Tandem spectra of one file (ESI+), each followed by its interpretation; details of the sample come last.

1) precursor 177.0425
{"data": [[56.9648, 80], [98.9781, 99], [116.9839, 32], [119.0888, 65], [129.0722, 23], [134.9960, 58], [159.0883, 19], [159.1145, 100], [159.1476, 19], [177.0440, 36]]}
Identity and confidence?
Neutral losses: C3H6 to 134.9960. Formula: undetermined. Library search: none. RT = 18.0 min

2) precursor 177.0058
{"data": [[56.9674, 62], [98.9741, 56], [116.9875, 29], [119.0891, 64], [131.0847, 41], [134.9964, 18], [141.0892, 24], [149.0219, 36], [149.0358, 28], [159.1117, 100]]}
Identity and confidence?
Neutral losses: C2H2O to 134.9964. Formula: undetermined. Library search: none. RT = 18.2 min

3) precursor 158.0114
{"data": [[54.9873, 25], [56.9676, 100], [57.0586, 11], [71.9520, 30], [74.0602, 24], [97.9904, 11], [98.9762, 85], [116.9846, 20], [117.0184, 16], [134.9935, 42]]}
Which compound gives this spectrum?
Likely inorganic or metal-containing ion. Estimated probability 0.80. RT = 18.3 min

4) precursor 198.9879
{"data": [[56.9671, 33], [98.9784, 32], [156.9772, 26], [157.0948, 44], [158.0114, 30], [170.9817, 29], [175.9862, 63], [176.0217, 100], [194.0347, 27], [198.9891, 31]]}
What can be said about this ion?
Neutral losses: C2H2O to 156.9772. Formula: undetermined. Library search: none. RT = 18.4 min

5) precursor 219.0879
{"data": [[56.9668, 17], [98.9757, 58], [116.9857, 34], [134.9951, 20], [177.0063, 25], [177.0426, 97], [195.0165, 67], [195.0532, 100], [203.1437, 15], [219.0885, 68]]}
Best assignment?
Likely metal adduct ion. Estimated probability 0.55. RT = 15.4 min

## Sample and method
Run type: pooled QC
Study: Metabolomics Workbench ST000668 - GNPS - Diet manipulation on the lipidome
